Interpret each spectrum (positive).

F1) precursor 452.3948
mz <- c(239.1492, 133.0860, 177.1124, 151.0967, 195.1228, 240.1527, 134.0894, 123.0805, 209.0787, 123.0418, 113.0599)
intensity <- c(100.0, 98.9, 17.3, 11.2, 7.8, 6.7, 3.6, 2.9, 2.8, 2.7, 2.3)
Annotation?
Ion C24H54NO6+, likely [M+NH4]+ of C24H50O6; structure open. Likely class: Organooxygen compounds. Confidence 0.75. tR 8.3 min.
Possible structures for C24H50O6 [M+NH4]+ (probability): CCCCCCCCCCCCCCOCCOCCOCCOCCOCCO, p=0.30; CCCCCCCCCCCCC(C)OCCOCCOCCOCCOCCO (in silico), p=0.05; something else, p=0.65
Peak formulas, by exact mass: 239.1492 = C10H23O6+; 195.1228 = C8H19O5+; 151.0967 = C6H15O4+

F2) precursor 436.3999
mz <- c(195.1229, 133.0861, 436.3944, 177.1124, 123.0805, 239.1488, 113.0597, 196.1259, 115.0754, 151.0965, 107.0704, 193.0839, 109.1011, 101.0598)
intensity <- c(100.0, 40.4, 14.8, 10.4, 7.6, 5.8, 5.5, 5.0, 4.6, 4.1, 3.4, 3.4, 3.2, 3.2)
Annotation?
[M+NH4]+ of C24H50O5; a weak lead is 2-[2-[2-(2-hexadecoxyethoxy)ethoxy]ethoxy]ethanol, CCCCCCCCCCCCCCCCOCCOCCOCCOCCO or something close to it. Likely class: Organooxygen compounds. Confidence 0.68. tR 8.3 min.
Possible structures for C24H50O5 [M+NH4]+ (probability): 2-[2-[2-(2-hexadecoxyethoxy)ethoxy]ethoxy]ethanol, CCCCCCCCCCCCCCCCOCCOCCOCCOCCO, p=0.68; something else, p=0.32
Peak formulas, by exact mass: 195.1229 = C8H19O5+; 151.0965 = C6H15O4+; 123.0805 = C8H11O+; 115.0754 = C6H11O2+; 113.0597 = C6H9O2+

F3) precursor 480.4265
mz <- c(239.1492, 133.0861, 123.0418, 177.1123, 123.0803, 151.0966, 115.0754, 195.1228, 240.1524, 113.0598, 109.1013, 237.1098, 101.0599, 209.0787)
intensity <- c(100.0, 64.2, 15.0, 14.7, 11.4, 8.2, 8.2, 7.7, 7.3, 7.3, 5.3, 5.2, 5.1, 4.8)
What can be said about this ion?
Small ions: 151.0966 C6H15O4+, 133.0861 C6H13O3+, 123.0803 C8H11O+, 115.0754 C6H11O2+, 113.0598 C6H9O2+, 109.1013 C8H13+, 101.0599 C5H9O2+. tR 8.3 min.

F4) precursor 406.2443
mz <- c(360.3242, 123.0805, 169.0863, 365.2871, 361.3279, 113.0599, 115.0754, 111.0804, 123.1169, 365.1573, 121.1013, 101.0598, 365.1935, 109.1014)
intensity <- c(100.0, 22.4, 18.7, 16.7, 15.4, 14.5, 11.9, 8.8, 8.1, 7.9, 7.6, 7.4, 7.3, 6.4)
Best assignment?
Small ions: 169.0863 C9H13O3+, 123.1169 C9H15+, 123.0805 C8H11O+, 121.1013 C9H13+, 115.0754 C6H11O2+, 113.0599 C6H9O2+, 111.0804 C7H11O+, 109.1014 C8H13+, 101.0598 C5H9O2+. tR 8.5 min.

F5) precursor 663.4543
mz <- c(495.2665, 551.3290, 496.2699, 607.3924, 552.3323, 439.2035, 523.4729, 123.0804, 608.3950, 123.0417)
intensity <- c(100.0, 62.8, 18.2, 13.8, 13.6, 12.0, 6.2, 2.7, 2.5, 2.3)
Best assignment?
Likely Tris(2,4-di-tert-butylphenyl)phosphate, CC(C)(C)c1ccc(OP(=O)(Oc2ccc(C(C)(C)C)cc2C(C)(C)C)Oc2ccc(C(C)(C)C)cc2C(C)(C)C)c(C(C)(C)C)c1 (C42H63O4P, [M+H]+). Likely class: Organic phosphoric acids and derivatives. Confidence 0.83. tR 8.6 min.
Possible structures for C42H63O4P [M+H]+ (probability): Tris(2,4-di-tert-butylphenyl)phosphate, CC(C)(C)c1ccc(OP(=O)(Oc2ccc(C(C)(C)C)cc2C(C)(C)C)Oc2ccc(C(C)(C)C)cc2C(C)(C)C)c(C(C)(C)C)c1, p=0.83; something else, p=0.17
Peak formulas, by exact mass: 607.3924 = C38H56O4P+ (loss of C4H8); 551.3290 = C34H48O4P+; 495.2665 = C30H40O4P+; 439.2035 = C26H32O4P+

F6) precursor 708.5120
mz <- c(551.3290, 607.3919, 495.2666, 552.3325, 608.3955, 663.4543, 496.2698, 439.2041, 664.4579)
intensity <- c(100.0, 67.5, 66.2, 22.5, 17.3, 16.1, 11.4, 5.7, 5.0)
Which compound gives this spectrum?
Ranked ion formulas (unconfirmed): C44H71NO4P+, score 0.13. Neutral losses: C2H7N to 663.4543. tR 8.6 min.

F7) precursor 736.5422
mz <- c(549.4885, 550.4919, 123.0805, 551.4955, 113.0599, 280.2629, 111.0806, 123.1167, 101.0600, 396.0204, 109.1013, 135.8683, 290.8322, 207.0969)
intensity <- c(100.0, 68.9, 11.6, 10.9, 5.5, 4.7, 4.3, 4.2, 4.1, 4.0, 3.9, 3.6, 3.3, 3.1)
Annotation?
Small ions: 123.0805 C8H11O+, 113.0599 C6H9O2+. tR 8.6 min.

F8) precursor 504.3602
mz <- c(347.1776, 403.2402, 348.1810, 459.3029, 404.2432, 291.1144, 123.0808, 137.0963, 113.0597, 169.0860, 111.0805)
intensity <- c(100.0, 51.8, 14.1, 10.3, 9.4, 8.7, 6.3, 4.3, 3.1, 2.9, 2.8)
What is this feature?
Ranked ion formulas (unconfirmed): C30H51NO3P+, score 0.09. Neutral losses: C2H7N to 459.3029. Small ions: 123.0808 C8H11O+. tR 8.8 min.

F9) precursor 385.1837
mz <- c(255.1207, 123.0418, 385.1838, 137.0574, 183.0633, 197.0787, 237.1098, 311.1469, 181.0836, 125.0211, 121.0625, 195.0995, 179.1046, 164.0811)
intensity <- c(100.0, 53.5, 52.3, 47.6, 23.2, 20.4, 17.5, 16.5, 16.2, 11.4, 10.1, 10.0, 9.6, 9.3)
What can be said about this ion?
Tentative composition C17H30NaO8+. Confidence 0.60. tR 10.6 min.
Peak formulas, by exact mass: 385.1838 = C17H30NaO8+ (precursor); 311.1469 = C14H24NaO6+ (loss of C3H6O2); 255.1207 = C11H20NaO5+; 237.1098 = C11H18NaO4+; 197.0787 = C8H14NaO4+; 195.0995 = C9H16NaO3+; 183.0633 = C7H12NaO4+; 181.0836 = C8H14NaO3+; 179.1046 = C9H16NaO2+; 137.0574 = C6H10NaO2+; 125.0211 = C4H6NaO3+; 123.0418 = C5H8NaO2+; 121.0625 = C6H10NaO+

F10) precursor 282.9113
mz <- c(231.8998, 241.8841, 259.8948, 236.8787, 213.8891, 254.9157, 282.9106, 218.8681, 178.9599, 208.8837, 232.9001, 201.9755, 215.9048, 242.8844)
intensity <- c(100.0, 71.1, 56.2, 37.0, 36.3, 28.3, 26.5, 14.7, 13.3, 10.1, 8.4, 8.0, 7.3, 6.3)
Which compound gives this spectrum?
Likely inorganic or metal-containing ion. Confidence 0.80. tR 10.9 min.

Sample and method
Organism or sample type: Pseudomonas sp. GV085
Acquired on: Q Exactive
Study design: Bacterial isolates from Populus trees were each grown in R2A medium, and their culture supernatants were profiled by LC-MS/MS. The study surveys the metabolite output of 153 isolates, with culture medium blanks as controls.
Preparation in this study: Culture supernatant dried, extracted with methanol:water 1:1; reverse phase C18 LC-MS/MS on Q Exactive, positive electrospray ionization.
Strain: Pseudomonas sp. GV085
Material: culture supernatant
Medium: R2A
Method: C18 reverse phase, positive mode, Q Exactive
Extract: methanol-water (1:1)
Study: Populus trees 153 microbial isolates
Keywords: Populus tree, Plant-microbiome
